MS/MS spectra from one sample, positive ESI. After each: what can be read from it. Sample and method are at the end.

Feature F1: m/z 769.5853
mass_to_charge: 184.0716, rel: 100, assignment: C9H12O4+•;
mass_to_charge: 766.5430, rel: 28;
mass_to_charge: 709.5073, rel: 22, assignment: C40H72NO7P+•;
mass_to_charge: 624.4777, rel: 21, assignment: C36H67NO5P+;
mass_to_charge: 624.5174, rel: 20;
mass_to_charge: 366.1356, rel: 18;
mass_to_charge: 398.3199, rel: 18;
mass_to_charge: 162.2121, rel: 17;
mass_to_charge: 147.0547, rel: 16, assignment: C8H7N2O+;
mass_to_charge: 463.3170, rel: 16;
mass_to_charge: 630.6224, rel: 16;
mass_to_charge: 682.5496, rel: 15, assignment: C40H77NO5P+;
mass_to_charge: 715.2808, rel: 15;
mass_to_charge: 116.1040, rel: 14;
mass_to_charge: 185.0716, rel: 14;
mass_to_charge: 577.5204, rel: 14;
mass_to_charge: 138.0517, rel: 14;
mass_to_charge: 411.3376, rel: 14;
mass_to_charge: 488.3510, rel: 14, assignment: C26H51NO5P+;
mass_to_charge: 439.3124, rel: 14;
mass_to_charge: 627.5263, rel: 14;
mass_to_charge: 183.7759, rel: 13;
mass_to_charge: 711.5060, rel: 13, assignment: C39H72N2O7P+;
mass_to_charge: 337.2720, rel: 13, assignment: C21H37O3+;
mass_to_charge: 434.3727, rel: 13, assignment: C24H53NO3P+;
mass_to_charge: 629.5421, rel: 13;
mass_to_charge: 656.1943, rel: 13;
mass_to_charge: 760.5679, rel: 13
Call: A weak lead: SM 38:4;O3, C43H81N2O7P, [M+H]+. Confidence 0.58. tR 8.6 min.

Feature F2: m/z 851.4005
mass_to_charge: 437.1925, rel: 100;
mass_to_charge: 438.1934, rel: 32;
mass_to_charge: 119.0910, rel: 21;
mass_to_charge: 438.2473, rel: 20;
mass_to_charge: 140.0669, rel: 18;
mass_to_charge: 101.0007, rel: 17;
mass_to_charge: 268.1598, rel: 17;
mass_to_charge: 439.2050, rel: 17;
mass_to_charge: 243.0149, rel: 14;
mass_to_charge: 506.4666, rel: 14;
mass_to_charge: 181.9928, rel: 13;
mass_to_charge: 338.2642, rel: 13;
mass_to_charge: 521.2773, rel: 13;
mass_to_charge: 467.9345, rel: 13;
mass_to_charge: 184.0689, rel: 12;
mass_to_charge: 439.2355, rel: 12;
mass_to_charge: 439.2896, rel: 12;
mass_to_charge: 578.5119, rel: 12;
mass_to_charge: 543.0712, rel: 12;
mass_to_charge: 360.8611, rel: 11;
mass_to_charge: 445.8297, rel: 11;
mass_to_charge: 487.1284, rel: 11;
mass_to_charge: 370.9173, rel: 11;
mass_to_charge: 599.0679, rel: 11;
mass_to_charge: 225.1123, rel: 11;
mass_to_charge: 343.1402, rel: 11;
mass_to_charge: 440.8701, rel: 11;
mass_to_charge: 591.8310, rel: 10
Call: Ion formula probably C48H60NaO12+. A better scan would help confirm this. tR 5.4 min.

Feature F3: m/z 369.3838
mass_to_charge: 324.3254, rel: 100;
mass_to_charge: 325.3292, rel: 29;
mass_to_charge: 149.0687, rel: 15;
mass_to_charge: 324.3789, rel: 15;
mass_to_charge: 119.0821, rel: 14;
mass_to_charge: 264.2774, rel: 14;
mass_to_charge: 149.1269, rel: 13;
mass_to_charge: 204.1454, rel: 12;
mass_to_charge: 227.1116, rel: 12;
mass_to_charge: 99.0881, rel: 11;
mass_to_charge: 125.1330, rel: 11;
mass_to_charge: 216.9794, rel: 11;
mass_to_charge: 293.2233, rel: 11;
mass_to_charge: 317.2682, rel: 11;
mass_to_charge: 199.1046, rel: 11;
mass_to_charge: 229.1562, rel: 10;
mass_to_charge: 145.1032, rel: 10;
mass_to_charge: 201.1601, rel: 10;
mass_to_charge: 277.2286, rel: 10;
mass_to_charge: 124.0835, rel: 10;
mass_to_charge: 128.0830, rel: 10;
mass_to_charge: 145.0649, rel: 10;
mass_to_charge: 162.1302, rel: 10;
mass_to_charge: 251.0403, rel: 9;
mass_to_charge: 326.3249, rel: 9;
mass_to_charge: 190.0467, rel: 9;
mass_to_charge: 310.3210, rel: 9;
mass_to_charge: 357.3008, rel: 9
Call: Ion formula probably C23H49N2O+. Some main peaks are unassigned, so the spectrum may be mixed. tR 7.0 min.

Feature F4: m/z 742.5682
mass_to_charge: 184.0724, rel: 100;
mass_to_charge: 603.5281, rel: 28;
mass_to_charge: 600.5197, rel: 15;
mass_to_charge: 601.5180, rel: 12;
mass_to_charge: 185.0831, rel: 11, assignment: C12H11NO+•;
mass_to_charge: 195.0144, rel: 11;
mass_to_charge: 194.9949, rel: 11;
mass_to_charge: 683.5552, rel: 10;
mass_to_charge: 337.2745, rel: 9, assignment: C21H37O3+;
mass_to_charge: 682.4628, rel: 9;
mass_to_charge: 742.5612, rel: 9;
mass_to_charge: 183.7968, rel: 7;
mass_to_charge: 599.4990, rel: 7;
mass_to_charge: 203.1106, rel: 7;
mass_to_charge: 537.5374, rel: 6;
mass_to_charge: 604.5333, rel: 6;
mass_to_charge: 124.9978, rel: 6;
mass_to_charge: 566.3900, rel: 6;
mass_to_charge: 306.2841, rel: 6;
mass_to_charge: 323.2164, rel: 6;
mass_to_charge: 363.1227, rel: 6;
mass_to_charge: 520.2891, rel: 6;
mass_to_charge: 164.0090, rel: 6, assignment: C2H8NNaO4P+;
mass_to_charge: 206.0132, rel: 6;
mass_to_charge: 431.3151, rel: 5;
mass_to_charge: 621.5187, rel: 5, assignment: C35H74O6P+;
mass_to_charge: 124.0815, rel: 5;
mass_to_charge: 151.1464, rel: 5
Call: Ion formula probably C40H82NNaO7P+. This ion alone may not settle the call. Confidence 0.76. tR 8.1 min.

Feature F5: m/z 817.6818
mass_to_charge: 184.0734, rel: 100, assignment: C5H15NO4P+;
mass_to_charge: 185.0713, rel: 20;
mass_to_charge: 167.2143, rel: 16;
mass_to_charge: 153.0488, rel: 14;
mass_to_charge: 183.9533, rel: 13;
mass_to_charge: 464.2620, rel: 11;
mass_to_charge: 329.1725, rel: 11;
mass_to_charge: 302.2307, rel: 11, assignment: C16H32NO4+;
mass_to_charge: 437.0021, rel: 10;
mass_to_charge: 522.1819, rel: 10;
mass_to_charge: 720.0344, rel: 10;
mass_to_charge: 286.9173, rel: 10;
mass_to_charge: 339.2620, rel: 9, assignment: C19H35N2O3+;
mass_to_charge: 588.8620, rel: 9;
mass_to_charge: 578.5322, rel: 9;
mass_to_charge: 512.9838, rel: 9;
mass_to_charge: 491.0991, rel: 9;
mass_to_charge: 562.0514, rel: 9;
mass_to_charge: 658.9044, rel: 9;
mass_to_charge: 124.9978, rel: 9, assignment: C4HN2O3+;
mass_to_charge: 488.9914, rel: 9;
mass_to_charge: 497.2013, rel: 9;
mass_to_charge: 643.9838, rel: 9;
mass_to_charge: 172.0711, rel: 8;
mass_to_charge: 217.0738, rel: 8, assignment: C8H14N2O3P+;
mass_to_charge: 740.2075, rel: 8;
mass_to_charge: 184.0396, rel: 8, assignment: C11H6NO2+;
mass_to_charge: 186.0717, rel: 8
Call: A weak lead: PC O-38:2, C46H90NO7P, [M+NH4]+. Confidence 0.65. tR 5.9 min.

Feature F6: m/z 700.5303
mass_to_charge: 184.0738, rel: 100, assignment: C5H15NO4P+;
mass_to_charge: 337.2734, rel: 32, assignment: C21H37O3+;
mass_to_charge: 561.4897, rel: 29, assignment: C36H65O4+;
mass_to_charge: 338.2751, rel: 22;
mass_to_charge: 562.5007, rel: 17;
mass_to_charge: 560.5240, rel: 14;
mass_to_charge: 369.2899, rel: 11;
mass_to_charge: 174.1008, rel: 11;
mass_to_charge: 339.3157, rel: 11;
mass_to_charge: 95.0875, rel: 11;
mass_to_charge: 183.8190, rel: 11;
mass_to_charge: 539.9144, rel: 10;
mass_to_charge: 365.2520, rel: 10;
mass_to_charge: 185.0726, rel: 10;
mass_to_charge: 109.1021, rel: 10, assignment: C8H13+;
mass_to_charge: 269.2232, rel: 10;
mass_to_charge: 137.1330, rel: 9, assignment: C10H17+;
mass_to_charge: 338.3037, rel: 9, assignment: C21H40NO2+;
mass_to_charge: 563.5523, rel: 9;
mass_to_charge: 121.1152, rel: 9;
mass_to_charge: 563.5075, rel: 9;
mass_to_charge: 325.2863, rel: 9;
mass_to_charge: 478.3914, rel: 8, assignment: C29H52NO4+;
mass_to_charge: 225.2385, rel: 8;
mass_to_charge: 219.2116, rel: 8, assignment: C16H27+;
mass_to_charge: 264.2659, rel: 8;
mass_to_charge: 313.2649, rel: 8;
mass_to_charge: 697.6245, rel: 8
Call: Ion formula probably C39H75NO7P+. Class: Glycerophospholipids. A better scan would help confirm this. Confidence 0.89. tR 8.6 min.

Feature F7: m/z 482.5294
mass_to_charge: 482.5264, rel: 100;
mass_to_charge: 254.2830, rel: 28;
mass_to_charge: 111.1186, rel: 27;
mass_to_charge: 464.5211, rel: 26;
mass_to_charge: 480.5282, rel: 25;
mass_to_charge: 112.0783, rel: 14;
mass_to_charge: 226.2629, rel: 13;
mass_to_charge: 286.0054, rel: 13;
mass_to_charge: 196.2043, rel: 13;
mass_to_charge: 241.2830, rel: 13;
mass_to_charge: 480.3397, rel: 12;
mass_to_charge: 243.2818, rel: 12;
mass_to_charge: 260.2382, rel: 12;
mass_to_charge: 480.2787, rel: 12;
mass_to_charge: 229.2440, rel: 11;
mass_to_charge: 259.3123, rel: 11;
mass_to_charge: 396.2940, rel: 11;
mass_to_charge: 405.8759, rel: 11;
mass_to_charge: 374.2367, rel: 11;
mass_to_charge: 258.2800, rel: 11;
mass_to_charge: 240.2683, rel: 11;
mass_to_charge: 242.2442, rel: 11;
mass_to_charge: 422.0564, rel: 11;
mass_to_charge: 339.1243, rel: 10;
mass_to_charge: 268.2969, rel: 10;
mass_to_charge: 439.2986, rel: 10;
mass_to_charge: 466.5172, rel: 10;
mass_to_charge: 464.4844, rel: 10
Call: Ion formula probably C32H68NO+. A better scan would help confirm this. Some main peaks are unassigned, so the spectrum may be mixed. tR 8.5 min.

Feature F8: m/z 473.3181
mass_to_charge: 361.1922, rel: 100, assignment: C21H30O3P+;
mass_to_charge: 305.1312, rel: 49, assignment: C17H22O3P+;
mass_to_charge: 362.1939, rel: 35;
mass_to_charge: 249.0674, rel: 16, assignment: C13H14O3P+;
mass_to_charge: 306.1327, rel: 11;
mass_to_charge: 471.3449, rel: 9;
mass_to_charge: 417.2588, rel: 8;
mass_to_charge: 184.9898, rel: 7;
mass_to_charge: 363.1978, rel: 7;
mass_to_charge: 250.0700, rel: 7;
mass_to_charge: 365.7903, rel: 7;
mass_to_charge: 156.1503, rel: 6;
mass_to_charge: 325.2816, rel: 6;
mass_to_charge: 147.1193, rel: 6;
mass_to_charge: 418.2439, rel: 6;
mass_to_charge: 134.9971, rel: 6;
mass_to_charge: 286.7924, rel: 6;
mass_to_charge: 95.0852, rel: 6, assignment: C7H11+;
mass_to_charge: 303.9433, rel: 6;
mass_to_charge: 417.2979, rel: 6;
mass_to_charge: 229.1386, rel: 6;
mass_to_charge: 417.3487, rel: 6;
mass_to_charge: 337.3511, rel: 5;
mass_to_charge: 263.0546, rel: 5;
mass_to_charge: 427.3734, rel: 5;
mass_to_charge: 111.1165, rel: 5, assignment: C8H15+;
mass_to_charge: 228.0297, rel: 5;
mass_to_charge: 332.1432, rel: 5
Call: C29H46O3P+; most likely C29H45O3P as [M+H]+. No structure assigned. A better scan would help confirm this. Confidence 0.88. tR 9.0 min.
Chance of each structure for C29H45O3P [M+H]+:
CC(C)(C)c1ccc(OP(C)(=O)Oc2ccc(C(C)(C)C)cc2C(C)(C)C)c(C(C)(C)C)c1 (0.22)
bis(2,4-ditert-butylphenyl) methyl phosphite, COP(Oc1ccc(C(C)(C)C)cc1C(C)(C)C)Oc1ccc(C(C)(C)C)cc1C(C)(C)C (0.12)
Cc1cc(C(C)(C)C)c(OP(O)Oc2ccc(C(C)(C)C)cc2C(C)(C)C)c(C(C)(C)C)c1 (0.10)
none of these (0.56)

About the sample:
Species named by the depositors: Pseudomonas aeruginosa group
Instrument: maXis
Study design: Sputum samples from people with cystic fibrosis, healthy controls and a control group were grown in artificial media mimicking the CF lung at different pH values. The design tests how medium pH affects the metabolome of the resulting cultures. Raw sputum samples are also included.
Sample: material: sputum culture in artificial CF medium; setting: pH 8; health: cystic fibrosis
Project: WinCF pH Experiments
Repository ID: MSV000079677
